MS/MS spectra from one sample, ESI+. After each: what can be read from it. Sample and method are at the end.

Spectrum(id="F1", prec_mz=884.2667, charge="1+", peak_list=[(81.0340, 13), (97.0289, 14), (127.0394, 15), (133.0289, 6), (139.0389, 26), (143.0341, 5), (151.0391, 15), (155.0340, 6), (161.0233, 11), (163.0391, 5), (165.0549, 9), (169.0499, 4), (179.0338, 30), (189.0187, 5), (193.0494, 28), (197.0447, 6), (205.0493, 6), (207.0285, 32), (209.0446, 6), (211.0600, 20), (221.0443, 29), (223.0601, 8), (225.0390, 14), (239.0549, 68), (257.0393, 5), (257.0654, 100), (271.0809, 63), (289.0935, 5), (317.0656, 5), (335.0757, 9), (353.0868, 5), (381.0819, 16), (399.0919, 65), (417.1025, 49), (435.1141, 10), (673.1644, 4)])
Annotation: Fragments with one fitting formula: 127.0394 C6H7O3+, 97.0289 C5H5O2+, 81.0340 C5H5O+. RT = 244 s

Spectrum(id="F2", prec_mz=611.2451, charge="1+", peak_list=[(83.9911, 2), (85.0290, 3), (139.0398, 3), (144.0807, 100, "C10H10N+"), (225.8335, 3), (240.0853, 5), (268.0815, 8, "C12H14NO6+"), (282.0965, 4, "C13H16NO6+"), (286.0918, 10, "C12H16NO7+"), (287.0551, 11, "C15H11O6+"), (288.1067, 4), (300.1078, 11, "C13H18NO7+"), (303.0493, 3), (338.8095, 3), (399.1560, 4), (413.1696, 4), (431.1801, 16, "C22H27N2O7+"), (457.0644, 3), (579.2179, 13, "C27H35N2O12+ loss of CH4O"), (593.2371, 19, "C28H37N2O12+ loss of H2O"), (611.2415, 11, "C28H39N2O13+ precursor")])
Annotation: Ion formula probably C28H39N2O13+. This ion alone may not settle the call. RT = 245 s

Spectrum(id="F3", prec_mz=826.4436, charge="1+", peak_list=[(69.0344, 4, "C4H5O+"), (85.0290, 90, "C4H5O2+"), (91.0395, 8, "C3H7O3+"), (95.0864, 5, "C7H11+"), (97.0289, 18, "C5H5O2+"), (109.1019, 6, "C8H13+"), (111.1171, 23, "C8H15+"), (119.0860, 5, "C9H11+"), (127.0391, 43, "C6H7O3+"), (145.0495, 100, "C6H9O4+"), (153.1282, 6, "C10H17O+"), (159.1179, 10, "C12H15+"), (163.0601, 41, "C6H11O5+"), (173.1331, 9, "C13H17+"), (175.1124, 13, "C12H15O+"), (177.1273, 35, "C12H17O+"), (187.1477, 8, "C14H19+"), (189.8836, 4), (191.1440, 4, "C13H19O+"), (205.1592, 8, "C14H21O+"), (257.2287, 6), (269.2262, 69, "C20H29+"), (275.2357, 7), (285.2226, 6, "C20H29O+"), (287.2368, 82, "C20H31O+"), (305.2473, 29, "C20H33O2+"), (325.1134, 15, "C12H21O10+"), (405.0853, 4), (405.3435, 4), (431.2822, 9), (442.8070, 4), (449.2913, 32, "C26H41O6+"), (467.3026, 7, "C26H43O7+"), (538.8233, 5)])
Annotation: Ion C38H68NO18+, likely [M+NH4]+ of C38H64O18; structure open. Class: Prenol lipids. RT = 256 s

Spectrum(id="F4", prec_mz=483.3109, charge="1+", peak_list=[(81.0705, 8, "C6H9+"), (95.0861, 13, "C7H11+"), (105.0703, 10, "C8H9+"), (107.0858, 17, "C8H11+"), (109.1015, 14, "C8H13+"), (119.0860, 12, "C9H11+"), (121.1017, 11, "C9H13+"), (131.0860, 9, "C10H11+"), (133.1013, 12, "C10H13+"), (135.1172, 9, "C10H15+"), (145.1013, 20, "C11H13+"), (147.1168, 12, "C11H15+"), (157.1014, 19, "C12H13+"), (159.1168, 23, "C12H15+"), (161.1321, 17, "C12H17+"), (171.1164, 17, "C13H15+"), (173.1323, 19, "C13H17+"), (183.1167, 12, "C14H15+"), (185.1322, 16, "C14H17+"), (187.1479, 24, "C14H19+"), (189.1273, 9, "C13H17O+"), (189.1633, 17, "C14H21+"), (197.1325, 12, "C15H17+"), (199.1485, 29, "C15H19+"), (201.1280, 11, "C14H17O+"), (201.1637, 24, "C15H21+"), (211.1485, 9, "C16H19+"), (213.1634, 24, "C16H21+"), (215.1434, 11, "C15H19O+"), (217.1227, 8, "C14H17O2+"), (401.2845, 13, "C29H37O+ loss of CH6O4"), (419.2957, 16, "C29H39O2+ loss of CH2O2 + H2O"), (437.3058, 36, "C29H41O3+ loss of CH2O2"), (447.2906, 12, "C30H39O3+ loss of 2 H2O"), (465.3006, 29, "C30H41O4+ loss of H2O"), (483.3098, 100, "C30H43O5+ precursor")])
Annotation: Ion formula probably C30H43O5+. The call may need more than this one scan. RT = 257 s

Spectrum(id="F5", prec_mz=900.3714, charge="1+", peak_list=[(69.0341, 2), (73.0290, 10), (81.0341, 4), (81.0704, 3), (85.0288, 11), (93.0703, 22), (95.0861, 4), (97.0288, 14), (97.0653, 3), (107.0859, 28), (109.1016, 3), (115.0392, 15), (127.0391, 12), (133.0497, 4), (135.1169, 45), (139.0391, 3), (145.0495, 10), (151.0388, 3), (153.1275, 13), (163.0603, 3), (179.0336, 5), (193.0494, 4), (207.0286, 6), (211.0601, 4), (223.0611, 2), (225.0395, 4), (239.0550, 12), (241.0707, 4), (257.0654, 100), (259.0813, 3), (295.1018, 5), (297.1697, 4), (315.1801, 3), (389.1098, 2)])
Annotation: Fragments with one fitting formula: 135.1169 C10H15+, 127.0391 C6H7O3+, 115.0392 C5H7O3+, 107.0859 C8H11+, 97.0288 C5H5O2+, 93.0703 C7H9+, 85.0288 C4H5O2+, 73.0290 C3H5O2+. RT = 257 s

Spectrum(id="F6", prec_mz=423.0902, charge="1+", peak_list=[(229.0107, 100, "C10H6NaO5+"), (261.0369, 91, "C11H10NaO6+"), (285.0958, 3), (423.0879, 25, "C17H20NaO11+ precursor")])
Annotation: Ion formula probably C17H20NaO11+. RT = 258 s

Spectrum(id="F7", prec_mz=829.2406, charge="1+", peak_list=[(57.8977, 2), (147.0438, 22, "C9H7O2+"), (152.0331, 3), (165.0550, 7, "C9H9O3+"), (175.0391, 38, "C10H7O3+"), (193.0501, 15, "C10H9O4+"), (235.0601, 14, "C12H11O5+"), (301.0700, 3), (319.0814, 39, "C16H15O7+"), (531.1724, 3), (571.1446, 100, "C28H27O13+"), (579.3036, 3)])
Annotation: Tentatively CC(=O)OCC1=CC(O)C2C(C(=O)OC3C(OC4OC=C5C(=O)OC6C=C(COC(C)=O)C4C56)OC(CO)C(O)C3O)=COC(OC3OC(CO)C(O)C(O)C3O)C12 or a related isomer (C36H44O22, [M+H]+). Class: Organooxygen compounds. RT = 260 s.
Structure candidates for C36H44O22 [M+H]+, most likely first: 0.34 CC(=O)OCC1=CC(O)C2C(C(=O)OC3C(OC4OC=C5C(=O)OC6C=C(COC(C)=O)C4C56)OC(CO)C(O)C3O)=COC(OC3OC(CO)C(O)C(O)C3O)C12 | 0.21 CC(=O)OCC1=CC(O)C2C(C(=O)OCC3OC(OC4OC=C5C(=O)OC6C=C(COC(C)=O)C4C56)C(O)C(O)C3O)=COC(OC3OC(CO)C(O)C(O)C3O)C12 | 0.45 other

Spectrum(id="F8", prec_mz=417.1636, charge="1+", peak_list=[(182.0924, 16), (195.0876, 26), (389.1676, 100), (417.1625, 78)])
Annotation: Ranked ion formulas (unconfirmed): C19H26N2NaO7+ (score 0.18, explains 100%). RT = 264 s

Spectrum(id="F9", prec_mz=840.4236, charge="1+", peak_list=[(61.0293, 3), (65.0276, 3), (69.0341, 4), (85.0289, 71, "C4H5O2+"), (91.0394, 5, "C3H7O3+"), (97.0287, 15, "C5H5O2+"), (99.0445, 3), (109.0287, 4), (127.0390, 33, "C6H7O3+"), (145.0495, 87, "C6H9O4+"), (163.0602, 26, "C6H11O5+"), (213.0174, 3), (230.9204, 3), (255.2107, 51, "C19H27+"), (273.2210, 100, "C19H29O+"), (299.1978, 3), (301.2162, 29, "C20H29O2+"), (319.2260, 65, "C20H31O3+"), (325.1117, 12, "C12H21O10+"), (337.2373, 11, "C20H33O4+"), (463.2684, 17, "C26H39O7+"), (768.0176, 4)])
Annotation: Tentatively CC1(C(=O)O)CCCC2(C)C3CCC4(OC5OC(CO)C(O)C(OC6OC(CO)C(O)C(O)C6O)C5OC5OC(CO)C(O)C(O)C5O)CC3(CCC12)CC4(C)O or a related isomer (C38H62O19, [M+NH4]+). Class: Prenol lipids. RT = 265 s.
Structure candidates for C38H62O19 [M+NH4]+, most likely first: 0.23 CC1(C(=O)O)CCCC2(C)C3CCC4(OC5OC(CO)C(O)C(OC6OC(CO)C(O)C(O)C6O)C5OC5OC(CO)C(O)C(O)C5O)CC3(CCC12)CC4(C)O | 0.14 CC1(C(=O)OC2OC(CO)C(O)C(O)C2O)CCCC2(C)C3CCC4(OC5OC(CO)C(O)C(O)C5OC5OC(CO)C(O)C(O)C5O)CC3(CCC12)CC4(C)O | 0.63 other

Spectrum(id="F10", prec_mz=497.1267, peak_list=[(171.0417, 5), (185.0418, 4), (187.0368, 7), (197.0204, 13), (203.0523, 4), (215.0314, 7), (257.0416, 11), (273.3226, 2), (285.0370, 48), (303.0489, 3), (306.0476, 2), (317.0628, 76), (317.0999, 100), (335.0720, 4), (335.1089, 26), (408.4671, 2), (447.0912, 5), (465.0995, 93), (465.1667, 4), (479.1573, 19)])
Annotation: Ranked ion formulas (unconfirmed): C20H26NaO13+ (score 0.35, explains 83%). Mass differences fit CH4O to 465.0995, C6H12O6 to 317.0628. RT = 281 s

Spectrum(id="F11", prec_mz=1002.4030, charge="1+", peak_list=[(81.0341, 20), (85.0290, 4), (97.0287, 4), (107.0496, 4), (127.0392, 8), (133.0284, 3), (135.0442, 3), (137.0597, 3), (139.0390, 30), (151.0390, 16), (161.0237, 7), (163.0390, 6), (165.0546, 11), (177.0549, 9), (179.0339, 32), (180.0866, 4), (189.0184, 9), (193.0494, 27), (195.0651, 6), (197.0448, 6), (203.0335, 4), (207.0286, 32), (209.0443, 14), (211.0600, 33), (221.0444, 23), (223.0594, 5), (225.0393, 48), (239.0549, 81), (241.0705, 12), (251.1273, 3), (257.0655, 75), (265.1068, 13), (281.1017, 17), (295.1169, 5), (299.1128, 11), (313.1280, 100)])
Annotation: Fragments with one fitting formula: 127.0392 C6H7O3+, 81.0341 C5H5O+. RT = 283 s

Spectrum(id="F12", prec_mz=908.4135, charge="1+", peak_list=[(66.9091, 4), (79.0196, 5), (85.0290, 8, "C4H5O2+"), (97.0291, 5, "C5H5O2+"), (105.0186, 28, "C3H5O4+"), (109.0288, 7, "C6H5O2+"), (109.1014, 7, "C8H13+"), (119.0860, 5, "C9H11+"), (127.0389, 22, "C6H7O3+"), (145.0497, 10, "C6H9O4+"), (231.0490, 9), (249.0586, 5), (255.2106, 50, "C19H27+"), (280.1489, 5), (283.2056, 11, "C20H27O+"), (284.2948, 5, "C18H38NO+"), (301.2157, 100, "C20H29O2+"), (872.0041, 6)])
Annotation: Ion formula probably C41H66NO21+. RT = 288 s.
Structure candidates for C41H62O21 [M+NH4]+, most likely first: 0.34 C=C1CC23CCC4C(C)(C(=O)OC5OC(COC(=O)CC(=O)O)C(O)C(O)C5O)CCCC4(C)C2CCC1(OC1OC(CO)C(O)C(O)C1OC1OC(CO)C(O)C(O)C1O)C3 | 0.05 C=C1CC23CCC4C(C)(C(=O)OC5OC(CO)C(O)C(O)C5O)CCCC4(C)C2CCC1(OC1OC(CO)C(O)C(O)C1OC1OC(COC(=O)CC(=O)O)C(O)C(O)C1O)C3 | 0.61 other

Spectrum(id="F13", prec_mz=750.3914, charge="1+", peak_list=[(55.0187, 2), (69.0342, 6, "C4H5O+"), (81.0340, 7, "C5H5O+"), (85.0289, 51, "C4H5O2+"), (87.0081, 13, "C3H3O3+"), (97.0287, 17, "C5H5O2+"), (99.0443, 6, "C5H7O2+"), (105.0185, 69, "C3H5O4+"), (109.0287, 25, "C6H5O2+"), (111.1171, 3), (127.0390, 100, "C6H7O3+"), (145.0495, 49, "C6H9O4+"), (147.0286, 3), (159.0289, 13, "C6H7O5+"), (177.1276, 4), (189.0393, 4, "C7H9O6+"), (213.0396, 14, "C9H9O6+"), (231.0497, 54, "C9H11O7+"), (249.0603, 24, "C9H13O8+"), (253.0705, 4, "C12H13O6+"), (269.2260, 7, "C20H29+"), (271.0837, 3), (287.2373, 6, "C20H31O+"), (393.1016, 4), (697.3629, 2)])
Annotation: Ion C35H60NO16+, likely [M+NH4]+ of C35H56O16; structure open. RT = 293 s

Spectrum(id="F14", prec_mz=763.2087, charge="1+", peak_list=[(127.0395, 2), (145.0282, 12, "C9H5O2+"), (177.0546, 100, "C10H9O3+"), (263.0549, 61, "C13H11O6+"), (263.0831, 3), (321.0973, 3), (425.1074, 32, "C19H21O11+"), (453.1081, 2), (619.1661, 3)])
Annotation: Ion C35H39O19+, likely [M+H]+ of C35H38O19; structure open. RT = 295 s

Spectrum(id="F15", prec_mz=664.2449, charge="1+", peak_list=[(85.0289, 12, "C4H5O2+"), (97.0288, 3), (127.0392, 5, "C6H7O3+"), (145.0496, 9, "C6H9O4+"), (177.0545, 2), (263.0548, 100, "C13H11O6+"), (295.0810, 82, "C14H15O7+")])
Annotation: Ion C28H42NO17+, likely [M+NH4]+ of C28H38O17; structure open. RT = 297 s

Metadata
Species: Pentas
Mass spectrometer: Orbitrap Fusion
Study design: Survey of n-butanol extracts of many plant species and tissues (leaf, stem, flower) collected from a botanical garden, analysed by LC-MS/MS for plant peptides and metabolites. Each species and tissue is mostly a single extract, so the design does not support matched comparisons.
Setting: botanical garden, adult live plants
Material: leaf
Study: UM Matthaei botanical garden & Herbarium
Tags: Plant peptides
Repository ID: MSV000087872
